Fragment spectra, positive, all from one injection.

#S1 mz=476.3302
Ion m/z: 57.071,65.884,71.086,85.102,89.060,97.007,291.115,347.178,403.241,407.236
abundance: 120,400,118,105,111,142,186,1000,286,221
ion: C4H9+,-,C5H11+,C6H13+,-,-,C16H20O3P+,C20H28O3P+,C24H36O3P+ loss of C4H11N,-
Result: Tentatively bis(2,4-ditert-butylphenyl) hydrogen phosphite, CC(C)(C)c1ccc(OP(O)Oc2ccc(C(C)(C)C)cc2C(C)(C)C)c(C(C)(C)C)c1 (C28H43O3P, [M+NH4]+). Class: Benzene and substituted derivatives. A better scan would help confirm this. Elutes at 504 s. Energy setting: 27.5.
Chance of each structure for C28H43O3P [M+NH4]+: bis(2,4-ditert-butylphenyl) hydrogen phosphite, CC(C)(C)c1ccc(OP(O)Oc2ccc(C(C)(C)C)cc2C(C)(C)C)c(C(C)(C)C)c1, p=0.52; none of these, p=0.48

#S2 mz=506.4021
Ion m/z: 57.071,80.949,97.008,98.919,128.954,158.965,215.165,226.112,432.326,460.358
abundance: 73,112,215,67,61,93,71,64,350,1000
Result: By mass alone: 57.071 C4H9+. Tentative formulas, best first: C34H52NO2+ 0.23. Elutes at 522 s. Energy setting: 27.5.

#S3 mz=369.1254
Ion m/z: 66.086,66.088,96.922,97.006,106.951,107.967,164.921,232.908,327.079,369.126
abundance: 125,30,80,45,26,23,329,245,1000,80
ion: -,-,-,-,-,-,-,-,C18H16O4P+ loss of C3H6,C21H22O4P+ precursor
Result: Ion formula probably C21H22O4P+. The call may need more than this one scan. The spectrum may be mixed. Elutes at 603 s. Energy setting: 27.5.
Chance of each structure for C21H21O4P [M+H]+: 2-Isopropylphenyl diphenyl phosphate, CC(C)c1ccccc1OP(=O)(Oc1ccccc1)Oc1ccccc1, p=0.10; none of these, p=0.90

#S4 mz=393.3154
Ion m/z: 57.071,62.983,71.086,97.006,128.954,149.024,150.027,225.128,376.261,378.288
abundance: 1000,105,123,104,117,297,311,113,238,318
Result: By mass alone: 71.086 C5H11+, 57.071 C4H9+. Elutes at 621 s. Energy setting: 27.5.

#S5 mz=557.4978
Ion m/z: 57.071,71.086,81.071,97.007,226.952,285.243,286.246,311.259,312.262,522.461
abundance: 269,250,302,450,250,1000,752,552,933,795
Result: Composition C33H66NO5+; not identified further. The selected precursor is its M+1 isotope peak. Elutes at 632 s. Energy setting: 27.5.

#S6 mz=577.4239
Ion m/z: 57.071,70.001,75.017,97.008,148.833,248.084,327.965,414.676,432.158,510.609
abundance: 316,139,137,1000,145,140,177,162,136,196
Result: Composition C33H62KO5+; not identified further. This ion alone may not settle the call. Some main peaks are unassigned, so the spectrum may be mixed. Elutes at 632 s. Energy setting: 27.5.

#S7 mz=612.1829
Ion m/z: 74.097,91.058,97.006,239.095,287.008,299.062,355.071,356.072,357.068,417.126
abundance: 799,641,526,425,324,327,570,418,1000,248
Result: By mass alone: 74.097 C4H12N+. Elutes at 702 s. Energy setting: 27.5.

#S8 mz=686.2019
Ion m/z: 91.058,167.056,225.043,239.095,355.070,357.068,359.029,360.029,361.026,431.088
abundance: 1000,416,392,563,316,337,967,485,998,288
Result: Unknown. The spectrum may be mixed. Elutes at 704 s. Energy setting: 27.5.

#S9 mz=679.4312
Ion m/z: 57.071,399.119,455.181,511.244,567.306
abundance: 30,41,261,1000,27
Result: Tentative formulas, best first: C52H55+ 0.19. Elutes at 720 s. Energy setting: 27.5.

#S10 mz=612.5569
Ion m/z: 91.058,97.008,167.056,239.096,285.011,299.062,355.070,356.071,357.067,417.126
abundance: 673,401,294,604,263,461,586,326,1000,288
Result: Ion formula probably C37H74NO5+. Some main peaks are unassigned, so the spectrum may be mixed. Elutes at 725 s. Energy setting: 27.5.

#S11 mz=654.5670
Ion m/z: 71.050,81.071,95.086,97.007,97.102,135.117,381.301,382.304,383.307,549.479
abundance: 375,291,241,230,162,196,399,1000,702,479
ion: C4H7O+,C6H9+,C7H11+,-,C7H13+,C10H15+,C23H41O4+,-,-,C34H63NO4+•
Result: Ion formula probably C39H76NO6+. Elutes at 762 s. Energy setting: 27.5.

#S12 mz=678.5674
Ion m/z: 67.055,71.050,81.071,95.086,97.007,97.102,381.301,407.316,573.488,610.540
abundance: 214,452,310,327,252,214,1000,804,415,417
ion: C5H7+,C4H7O+,C6H9+,C7H11+,-,C7H13+,C23H41O4+,C25H43O4+,C37H65O4+,-
Result: Ion formula probably C41H76NO6+. Elutes at 764 s. Energy setting: 27.5.

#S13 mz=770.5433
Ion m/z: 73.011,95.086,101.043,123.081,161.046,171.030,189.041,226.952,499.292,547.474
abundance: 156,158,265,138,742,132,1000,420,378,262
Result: By mass alone: 171.030 C7H7O5+, 123.081 C8H11O+, 95.086 C7H11+. Elutes at 766 s. Energy setting: 27.5.

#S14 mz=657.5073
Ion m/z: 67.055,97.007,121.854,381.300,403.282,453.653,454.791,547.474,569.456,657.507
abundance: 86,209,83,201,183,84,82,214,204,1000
ion: C5H7+,-,-,-,C23H40NaO4+,-,-,-,C35H62NaO4+ loss of C4H8O2,C39H70NaO6+ precursor
Result: Ion formula probably C39H70NaO6+. A better scan would help confirm this. Elutes at 788 s. Energy setting: 27.5.

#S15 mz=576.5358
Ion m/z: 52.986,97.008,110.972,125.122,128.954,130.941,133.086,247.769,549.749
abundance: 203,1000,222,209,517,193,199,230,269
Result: Likely inorganic or metal-containing ion. Elutes at 800 s. Energy setting: 27.5.

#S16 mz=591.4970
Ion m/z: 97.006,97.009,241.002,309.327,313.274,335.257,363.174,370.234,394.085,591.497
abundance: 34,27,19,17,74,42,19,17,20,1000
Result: Ion formula probably C35H68NaO5+. Elutes at 809 s. Energy setting: 27.5.

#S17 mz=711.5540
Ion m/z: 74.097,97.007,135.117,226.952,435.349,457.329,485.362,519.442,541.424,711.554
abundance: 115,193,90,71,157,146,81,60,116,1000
ion: -,-,C10H15+,-,C27H47O4+,C27H46NaO4+,C29H50NaO4+,-,C33H58NaO4+,C43H76NaO6+ precursor
Result: Composition C43H76NaO6+; not identified further. Class: Glycerolipids. This ion alone may not settle the call. Elutes at 828 s. Energy setting: 27.5.

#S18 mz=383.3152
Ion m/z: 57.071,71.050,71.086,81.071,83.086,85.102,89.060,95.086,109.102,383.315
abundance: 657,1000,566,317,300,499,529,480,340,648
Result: Tentative formulas, best first: C23H43O4+ 0.75. Under C23H43O4+: main product ions: 109.102 C8H13+, 95.086 C7H11+, 85.102 C6H13+, 83.086 C6H11+, 81.071 C6H9+, 71.086 C5H11+, 71.050 C4H7O+, 57.071 C4H9+. Elutes at 839 s. Energy setting: 27.5.

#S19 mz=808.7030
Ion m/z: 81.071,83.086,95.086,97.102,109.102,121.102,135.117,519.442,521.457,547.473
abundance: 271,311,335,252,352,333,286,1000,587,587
ion: C6H9+,C6H11+,C7H11+,C7H13+,C8H13+,C9H13+,C10H15+,C33H59O4+,C33H61O4+,C35H63O4+
Result: Ion formula probably C49H94NO7+. Elutes at 839 s. Energy setting: 27.5.

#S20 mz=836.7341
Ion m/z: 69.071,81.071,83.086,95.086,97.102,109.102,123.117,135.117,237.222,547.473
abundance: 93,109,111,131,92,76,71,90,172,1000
ion: C5H9+,C6H9+,C6H11+,C7H11+,C7H13+,C8H13+,C9H15+,C10H15+,C16H29O+,C35H63O4+
Result: C51H98NO7+; most likely C51H94O7 as [M+NH4]+. No structure assigned. Class: Glycerolipids. Elutes at 841 s. Energy setting: 27.5.

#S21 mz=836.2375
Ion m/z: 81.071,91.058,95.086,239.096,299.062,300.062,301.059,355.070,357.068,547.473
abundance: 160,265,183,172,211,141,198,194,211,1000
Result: By mass alone: 95.086 C7H11+, 81.071 C6H9+. The spectrum may be mixed. Elutes at 853 s. Energy setting: 27.5.

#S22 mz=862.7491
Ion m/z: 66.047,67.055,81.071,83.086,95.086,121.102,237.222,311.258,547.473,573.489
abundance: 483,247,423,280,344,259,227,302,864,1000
ion: -,C5H7+,C6H9+,C6H11+,C7H11+,C9H13+,C16H29O+,C19H35O3+,C35H63O4+,C37H65O4+
Result: Ion formula probably C53H100NO7+. Elutes at 855 s. Energy setting: 27.5.

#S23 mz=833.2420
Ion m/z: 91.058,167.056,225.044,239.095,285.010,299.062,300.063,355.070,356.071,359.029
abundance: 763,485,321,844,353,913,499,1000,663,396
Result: Unknown. Elutes at 858 s. Energy setting: 27.5.

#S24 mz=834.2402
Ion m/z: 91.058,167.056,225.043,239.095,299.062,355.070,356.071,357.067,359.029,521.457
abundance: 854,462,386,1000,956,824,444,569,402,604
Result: Not annotated. Elutes at 858 s. Energy setting: 27.5.

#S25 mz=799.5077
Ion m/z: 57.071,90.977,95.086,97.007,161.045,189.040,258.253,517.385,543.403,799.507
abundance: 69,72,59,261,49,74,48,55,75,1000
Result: By mass alone: 161.045 C6H9O5+, 95.086 C7H11+, 57.071 C4H9+. Elutes at 870 s. Energy setting: 27.5.

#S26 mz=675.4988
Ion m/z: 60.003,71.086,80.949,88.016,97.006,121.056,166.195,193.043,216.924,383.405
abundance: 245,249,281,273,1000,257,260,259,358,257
ion: -,C5H11+,-,-,C3H6KO+,-,-,C12H10K+,-,-
Result: Ion formula probably C39H72KO6+. Elutes at 872 s. Energy setting: 27.5.

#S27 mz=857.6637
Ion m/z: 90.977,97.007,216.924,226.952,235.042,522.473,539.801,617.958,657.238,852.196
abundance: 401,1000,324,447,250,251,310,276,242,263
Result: Ion formula probably C51H94KO7+. This ion alone may not settle the call. Some main peaks are unassigned, so the spectrum may be mixed. Elutes at 885 s. Energy setting: 27.5.

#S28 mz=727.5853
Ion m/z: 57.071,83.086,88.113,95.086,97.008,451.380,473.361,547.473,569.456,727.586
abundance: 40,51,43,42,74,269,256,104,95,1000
ion: C4H9+,C6H11+,-,C7H11+,-,C28H51O4+,C28H50NaO4+,-,C35H62NaO4+,C44H80NaO6+ precursor
Result: Ion formula probably C44H80NaO6+. Elutes at 922 s. Energy setting: 27.5.

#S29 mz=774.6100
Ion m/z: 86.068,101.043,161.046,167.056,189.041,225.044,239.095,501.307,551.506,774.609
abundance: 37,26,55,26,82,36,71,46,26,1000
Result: No annotation. Elutes at 946 s. Energy setting: 27.5.

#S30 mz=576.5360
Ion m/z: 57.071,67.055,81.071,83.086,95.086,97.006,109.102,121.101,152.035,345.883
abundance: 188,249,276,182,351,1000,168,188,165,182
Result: By mass alone: 121.101 C9H13+, 109.102 C8H13+, 95.086 C7H11+, 83.086 C6H11+, 81.071 C6H9+, 67.055 C5H7+, 57.071 C4H9+. Elutes at 968 s. Energy setting: 27.5.

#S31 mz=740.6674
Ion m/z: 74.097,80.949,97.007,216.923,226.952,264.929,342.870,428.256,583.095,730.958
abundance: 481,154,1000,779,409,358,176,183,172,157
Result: Ion formula probably C45H88NO6+. The selected precursor is its M+2 isotope peak. Elutes at 973 s. Energy setting: 27.5.

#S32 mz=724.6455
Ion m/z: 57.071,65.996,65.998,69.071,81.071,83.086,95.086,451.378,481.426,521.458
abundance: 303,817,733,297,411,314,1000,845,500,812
ion: C4H9+,-,-,C5H9+,C6H9+,C6H11+,C7H11+,C28H51O4+,C30H57O4+,C33H61O4+
Result: Ion formula probably C44H86NO6+. Elutes at 973 s. Energy setting: 27.5.

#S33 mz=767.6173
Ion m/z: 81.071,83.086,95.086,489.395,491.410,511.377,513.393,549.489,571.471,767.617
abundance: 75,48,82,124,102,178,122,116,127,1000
ion: C6H9+,C6H11+,C7H11+,-,-,C31H52NaO4+,C31H54NaO4+,-,C35H64NaO4+,C47H84NaO6+ precursor
Result: Ion formula probably C47H84NaO6+. Elutes at 996 s. Energy setting: 27.5.

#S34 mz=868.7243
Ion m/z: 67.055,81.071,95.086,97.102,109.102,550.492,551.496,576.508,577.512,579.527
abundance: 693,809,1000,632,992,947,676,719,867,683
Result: By mass alone: 109.102 C8H13+, 97.102 C7H13+, 95.086 C7H11+, 81.071 C6H9+, 67.055 C5H7+. The spectrum may be mixed. Elutes at 1017 s. Energy setting: 27.5.

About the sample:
Organism or sample type: Homo sapiens
MS platform: Thermo Q Exactive Orbitrap
Time: day 12
Method: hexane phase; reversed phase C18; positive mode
Treatment: adipogenic differentiation cocktail
Extract: hexane phase
Strain: TERT-hWA
Material: Adipocyte spheroids
Project: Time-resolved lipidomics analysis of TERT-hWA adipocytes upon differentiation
